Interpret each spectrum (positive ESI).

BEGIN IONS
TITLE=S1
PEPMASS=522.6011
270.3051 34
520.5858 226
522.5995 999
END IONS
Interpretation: Ion formula probably C36H76N+. A better scan would help confirm this. Elutes at 11.3 min.

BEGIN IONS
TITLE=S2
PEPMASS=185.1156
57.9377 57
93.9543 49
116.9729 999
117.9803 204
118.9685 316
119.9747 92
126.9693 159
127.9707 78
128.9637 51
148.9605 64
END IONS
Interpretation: Reads as inorganic or metal-containing ion. (p = 0.80). Elutes at 11.3 min.

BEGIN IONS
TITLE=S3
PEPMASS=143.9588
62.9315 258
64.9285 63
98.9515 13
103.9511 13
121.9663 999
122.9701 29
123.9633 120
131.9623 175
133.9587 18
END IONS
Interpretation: Reads as inorganic or metal-containing ion. (p = 0.80). Elutes at 11.5 min.

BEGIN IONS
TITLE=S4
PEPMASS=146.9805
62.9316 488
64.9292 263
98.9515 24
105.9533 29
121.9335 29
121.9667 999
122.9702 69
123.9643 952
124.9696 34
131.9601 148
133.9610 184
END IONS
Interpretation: Reads as inorganic or metal-containing ion. (p = 0.80). Elutes at 11.6 min.

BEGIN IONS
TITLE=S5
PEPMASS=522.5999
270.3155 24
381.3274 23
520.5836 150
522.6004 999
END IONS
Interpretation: C36H76N+; most likely C36H75N as [M+H]+. No structure assigned. Elutes at 11.8 min.

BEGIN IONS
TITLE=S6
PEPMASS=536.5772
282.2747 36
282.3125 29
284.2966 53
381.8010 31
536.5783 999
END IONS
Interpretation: Ion formula C36H74NO+; adduct and structure open. Elutes at 11.9 min.

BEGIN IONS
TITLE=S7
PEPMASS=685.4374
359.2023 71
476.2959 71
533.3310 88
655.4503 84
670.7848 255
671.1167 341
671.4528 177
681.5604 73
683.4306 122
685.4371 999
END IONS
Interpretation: Ion formula probably C42H63NaO4P+. Another ion of the same compound would help confirm this. Elutes at 12.0 min.

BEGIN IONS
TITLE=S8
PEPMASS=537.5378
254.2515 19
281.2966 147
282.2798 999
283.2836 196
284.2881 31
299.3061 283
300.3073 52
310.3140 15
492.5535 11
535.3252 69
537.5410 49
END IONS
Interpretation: Tentatively N-[2-(hexadecanoylamino)ethyl]hexadecanamide, CCCCCCCCCCCCCCCC(=O)NCCNC(=O)CCCCCCCCCCCCCCC or a related isomer (C34H68N2O2, [M+H]+). Likely class: Fatty Acyls. (p = 0.68). Elutes at 12.0 min.
Peak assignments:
  281.2966 C18H37N2+
  282.2798 C18H36NO+
  299.3061 C18H39N2O+
  537.5410 C34H69N2O2+ (precursor)
Possible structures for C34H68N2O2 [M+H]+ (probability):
  0.68 N-[2-(hexadecanoylamino)ethyl]hexadecanamide, CCCCCCCCCCCCCCCC(=O)NCCNC(=O)CCCCCCCCCCCCCCC
  0.32 other

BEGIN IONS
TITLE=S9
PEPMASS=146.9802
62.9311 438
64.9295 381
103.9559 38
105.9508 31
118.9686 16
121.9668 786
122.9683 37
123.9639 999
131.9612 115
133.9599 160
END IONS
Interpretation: Reads as inorganic or metal-containing ion. (p = 0.80). Elutes at 12.1 min.

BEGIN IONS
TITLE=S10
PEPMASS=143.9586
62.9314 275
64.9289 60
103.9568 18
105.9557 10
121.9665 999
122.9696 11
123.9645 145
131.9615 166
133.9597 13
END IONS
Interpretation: Reads as inorganic or metal-containing ion. (p = 0.80). Elutes at 12.1 min.

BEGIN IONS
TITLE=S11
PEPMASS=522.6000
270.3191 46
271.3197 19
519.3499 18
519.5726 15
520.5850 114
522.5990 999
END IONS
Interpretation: Ion formula C36H76N+; adduct and structure open. A better scan would help confirm this. Elutes at 12.4 min.

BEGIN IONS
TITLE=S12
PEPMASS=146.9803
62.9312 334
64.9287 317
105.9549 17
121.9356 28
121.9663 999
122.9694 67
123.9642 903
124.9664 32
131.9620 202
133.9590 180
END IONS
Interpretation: Reads as inorganic or metal-containing ion. (p = 0.80). Elutes at 12.6 min.

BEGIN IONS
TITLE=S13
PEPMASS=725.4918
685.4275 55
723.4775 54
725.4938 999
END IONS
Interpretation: Ion formula probably C39H73NaO8P+. What was isolated is the M+2 isotope of that ion. Elutes at 12.7 min.

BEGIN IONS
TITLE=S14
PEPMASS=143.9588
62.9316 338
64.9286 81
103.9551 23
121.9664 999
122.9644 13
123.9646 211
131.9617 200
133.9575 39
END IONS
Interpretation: Reads as inorganic or metal-containing ion. (p = 0.80). Elutes at 12.7 min.

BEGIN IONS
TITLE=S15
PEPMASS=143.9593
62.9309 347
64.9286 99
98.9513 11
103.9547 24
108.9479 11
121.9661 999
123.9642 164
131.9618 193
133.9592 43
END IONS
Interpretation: Reads as inorganic or metal-containing ion. (p = 0.80). Elutes at 13.1 min.

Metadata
Source given for the study: food metagenome
Acquired on: maXis
Material: Naan_Indian_flatbread
Method: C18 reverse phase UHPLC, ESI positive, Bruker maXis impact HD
Extract: ethanol-water (19:1)
Setting: solid material, frozen
Food category: food_source_complex
Project: GFOP - Food - Beverage - Data set 1
